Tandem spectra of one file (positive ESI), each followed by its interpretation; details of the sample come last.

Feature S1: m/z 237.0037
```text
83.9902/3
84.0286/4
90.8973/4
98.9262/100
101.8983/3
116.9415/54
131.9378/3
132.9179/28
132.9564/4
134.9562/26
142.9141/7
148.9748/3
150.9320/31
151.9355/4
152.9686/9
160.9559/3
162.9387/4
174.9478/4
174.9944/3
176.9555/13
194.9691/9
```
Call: Reads as inorganic or metal-containing ion. Confidence 0.80. It comes off at 104 s.

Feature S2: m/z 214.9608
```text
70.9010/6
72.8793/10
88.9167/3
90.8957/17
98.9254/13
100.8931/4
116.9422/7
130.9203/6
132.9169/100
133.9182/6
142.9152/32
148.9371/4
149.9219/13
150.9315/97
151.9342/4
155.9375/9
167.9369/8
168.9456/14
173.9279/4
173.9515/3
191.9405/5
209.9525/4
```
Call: Reads as inorganic or metal-containing ion. Confidence 0.80. It comes off at 111 s.

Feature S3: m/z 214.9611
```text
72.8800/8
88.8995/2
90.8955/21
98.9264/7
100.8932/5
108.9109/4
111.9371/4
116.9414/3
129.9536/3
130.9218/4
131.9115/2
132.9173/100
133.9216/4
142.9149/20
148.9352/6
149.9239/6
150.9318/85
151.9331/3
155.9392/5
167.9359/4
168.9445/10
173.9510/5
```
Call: Reads as inorganic or metal-containing ion. Confidence 0.80. It comes off at 107 s.

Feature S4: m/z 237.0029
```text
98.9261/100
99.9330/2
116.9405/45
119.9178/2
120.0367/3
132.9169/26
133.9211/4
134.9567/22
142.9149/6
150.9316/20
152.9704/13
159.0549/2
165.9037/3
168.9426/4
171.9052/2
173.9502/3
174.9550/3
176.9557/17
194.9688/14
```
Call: Reads as inorganic or metal-containing ion. Confidence 0.80. It comes off at 70 s.

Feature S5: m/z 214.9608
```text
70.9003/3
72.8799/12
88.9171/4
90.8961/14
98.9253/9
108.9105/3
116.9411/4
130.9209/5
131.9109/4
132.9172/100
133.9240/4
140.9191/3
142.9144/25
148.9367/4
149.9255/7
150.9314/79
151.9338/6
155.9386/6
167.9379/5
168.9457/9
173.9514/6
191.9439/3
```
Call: Reads as inorganic or metal-containing ion. Confidence 0.80. It comes off at 73 s.

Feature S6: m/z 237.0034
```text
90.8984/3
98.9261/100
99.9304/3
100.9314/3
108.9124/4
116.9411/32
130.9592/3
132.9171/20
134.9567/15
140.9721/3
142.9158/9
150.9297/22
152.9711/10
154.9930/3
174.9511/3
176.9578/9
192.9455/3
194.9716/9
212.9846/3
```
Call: Reads as inorganic or metal-containing ion. Confidence 0.80. It comes off at 103 s.

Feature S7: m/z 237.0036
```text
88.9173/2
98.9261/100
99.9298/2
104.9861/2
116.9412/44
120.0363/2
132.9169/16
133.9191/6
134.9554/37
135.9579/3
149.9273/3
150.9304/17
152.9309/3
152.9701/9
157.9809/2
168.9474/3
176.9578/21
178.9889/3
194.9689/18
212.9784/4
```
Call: Reads as inorganic or metal-containing ion. Confidence 0.80. It comes off at 67 s.

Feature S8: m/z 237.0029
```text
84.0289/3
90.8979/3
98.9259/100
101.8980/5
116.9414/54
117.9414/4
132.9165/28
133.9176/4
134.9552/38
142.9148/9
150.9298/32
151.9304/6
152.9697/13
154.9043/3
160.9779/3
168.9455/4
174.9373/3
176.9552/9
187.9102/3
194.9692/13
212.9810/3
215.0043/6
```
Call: Reads as inorganic or metal-containing ion. Confidence 0.80. It comes off at 65 s.

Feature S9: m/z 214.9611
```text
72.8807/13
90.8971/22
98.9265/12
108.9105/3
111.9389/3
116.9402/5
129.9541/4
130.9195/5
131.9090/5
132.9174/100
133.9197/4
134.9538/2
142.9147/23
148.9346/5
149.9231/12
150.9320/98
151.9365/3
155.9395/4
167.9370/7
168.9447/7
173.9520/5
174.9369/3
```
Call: Reads as inorganic or metal-containing ion. Confidence 0.80. It comes off at 62 s.

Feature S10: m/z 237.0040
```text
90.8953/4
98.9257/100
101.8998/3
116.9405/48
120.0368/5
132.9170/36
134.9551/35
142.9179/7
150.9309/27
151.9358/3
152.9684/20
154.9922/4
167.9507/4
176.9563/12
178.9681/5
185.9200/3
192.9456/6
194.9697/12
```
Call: Reads as inorganic or metal-containing ion. Confidence 0.80. It comes off at 111 s.

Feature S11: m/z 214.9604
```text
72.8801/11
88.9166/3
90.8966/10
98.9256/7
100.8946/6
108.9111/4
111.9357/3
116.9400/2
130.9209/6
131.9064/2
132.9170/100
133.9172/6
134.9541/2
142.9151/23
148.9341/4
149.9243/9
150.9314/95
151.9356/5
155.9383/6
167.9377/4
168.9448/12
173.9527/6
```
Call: Reads as inorganic or metal-containing ion. Confidence 0.80. It comes off at 70 s.

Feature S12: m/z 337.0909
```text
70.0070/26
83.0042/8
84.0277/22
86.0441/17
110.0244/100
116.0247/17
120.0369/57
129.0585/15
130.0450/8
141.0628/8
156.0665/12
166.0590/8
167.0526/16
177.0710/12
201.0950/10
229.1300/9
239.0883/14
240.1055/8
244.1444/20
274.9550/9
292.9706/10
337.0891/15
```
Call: Unassigned. It comes off at 179 s.

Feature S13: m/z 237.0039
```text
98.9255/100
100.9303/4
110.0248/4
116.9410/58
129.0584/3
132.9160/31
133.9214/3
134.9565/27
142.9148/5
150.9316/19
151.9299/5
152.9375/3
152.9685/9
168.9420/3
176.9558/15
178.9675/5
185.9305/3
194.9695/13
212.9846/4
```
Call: Reads as inorganic or metal-containing ion. Confidence 0.80. It comes off at 106 s.

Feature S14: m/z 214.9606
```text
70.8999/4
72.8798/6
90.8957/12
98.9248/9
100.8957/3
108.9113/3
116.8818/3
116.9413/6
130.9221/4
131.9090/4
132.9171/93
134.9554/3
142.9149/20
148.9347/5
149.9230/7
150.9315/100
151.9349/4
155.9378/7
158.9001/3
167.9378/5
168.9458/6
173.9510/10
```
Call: Reads as inorganic or metal-containing ion. Confidence 0.80. It comes off at 68 s.

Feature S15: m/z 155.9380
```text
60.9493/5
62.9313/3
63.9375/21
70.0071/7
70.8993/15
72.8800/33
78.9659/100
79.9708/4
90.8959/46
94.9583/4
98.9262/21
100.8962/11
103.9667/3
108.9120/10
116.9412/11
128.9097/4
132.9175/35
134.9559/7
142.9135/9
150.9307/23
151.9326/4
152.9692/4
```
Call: Reads as inorganic or metal-containing ion. Confidence 0.80. It comes off at 47 s.

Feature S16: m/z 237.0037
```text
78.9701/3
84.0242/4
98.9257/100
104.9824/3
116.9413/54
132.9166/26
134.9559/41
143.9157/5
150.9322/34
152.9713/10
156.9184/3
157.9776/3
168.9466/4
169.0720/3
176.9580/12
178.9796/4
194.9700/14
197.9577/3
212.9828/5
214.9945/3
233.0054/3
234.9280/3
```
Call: Reads as inorganic or metal-containing ion. Confidence 0.80. It comes off at 73 s.

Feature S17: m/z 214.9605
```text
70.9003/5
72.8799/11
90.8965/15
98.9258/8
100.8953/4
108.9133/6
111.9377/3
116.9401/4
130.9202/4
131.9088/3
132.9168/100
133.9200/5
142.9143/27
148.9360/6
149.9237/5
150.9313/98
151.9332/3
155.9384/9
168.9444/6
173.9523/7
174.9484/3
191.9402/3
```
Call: Reads as inorganic or metal-containing ion. Confidence 0.80. It comes off at 113 s.

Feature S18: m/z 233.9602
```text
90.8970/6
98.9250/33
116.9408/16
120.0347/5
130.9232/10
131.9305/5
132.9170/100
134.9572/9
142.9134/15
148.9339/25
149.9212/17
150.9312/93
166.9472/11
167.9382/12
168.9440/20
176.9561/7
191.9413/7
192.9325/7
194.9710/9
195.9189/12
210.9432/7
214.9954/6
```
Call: Reads as inorganic or metal-containing ion. Confidence 0.80. It comes off at 96 s.

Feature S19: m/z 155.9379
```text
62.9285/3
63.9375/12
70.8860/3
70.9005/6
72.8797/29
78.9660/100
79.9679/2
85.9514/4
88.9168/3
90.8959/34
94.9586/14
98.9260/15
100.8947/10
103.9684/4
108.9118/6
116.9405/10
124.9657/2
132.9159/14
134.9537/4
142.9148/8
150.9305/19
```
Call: Reads as inorganic or metal-containing ion. Confidence 0.80. It comes off at 43 s.

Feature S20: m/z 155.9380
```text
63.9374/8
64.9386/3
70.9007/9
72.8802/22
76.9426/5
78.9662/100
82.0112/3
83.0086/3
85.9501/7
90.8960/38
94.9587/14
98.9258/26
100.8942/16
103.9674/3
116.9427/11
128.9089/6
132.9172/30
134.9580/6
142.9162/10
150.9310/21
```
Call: Reads as inorganic or metal-containing ion. Confidence 0.80. It comes off at 45 s.

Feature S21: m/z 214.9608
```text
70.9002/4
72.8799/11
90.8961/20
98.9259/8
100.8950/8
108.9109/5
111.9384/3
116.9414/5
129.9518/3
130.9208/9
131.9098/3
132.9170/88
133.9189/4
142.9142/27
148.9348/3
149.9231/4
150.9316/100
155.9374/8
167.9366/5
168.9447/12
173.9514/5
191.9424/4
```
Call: Reads as inorganic or metal-containing ion. Confidence 0.80. It comes off at 109 s.

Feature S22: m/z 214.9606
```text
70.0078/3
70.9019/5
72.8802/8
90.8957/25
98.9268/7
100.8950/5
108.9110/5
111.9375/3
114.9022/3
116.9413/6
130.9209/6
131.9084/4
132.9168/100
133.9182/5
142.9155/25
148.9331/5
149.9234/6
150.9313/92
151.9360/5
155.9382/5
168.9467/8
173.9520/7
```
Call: Reads as inorganic or metal-containing ion. Confidence 0.80. It comes off at 72 s.

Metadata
Species: Akkermansia muciniphila
MS platform: impact HD
Preparation in this study: Cultures in diluted BHI, anaerobic, 48 h; extracted with 50% methanol-water; UltiMate 3000 UPLC, Kinetex C18 column (50x2.1 mm, 1.7 um), Maxis Impact Q-TOF, ESI positive mode.
Setting: anaerobic
Treatment: no supplement (control)
Time: 48 h
Extract: 50% methanol-water
Medium: diluted BHI
Strain: ATCC BAA-835
Data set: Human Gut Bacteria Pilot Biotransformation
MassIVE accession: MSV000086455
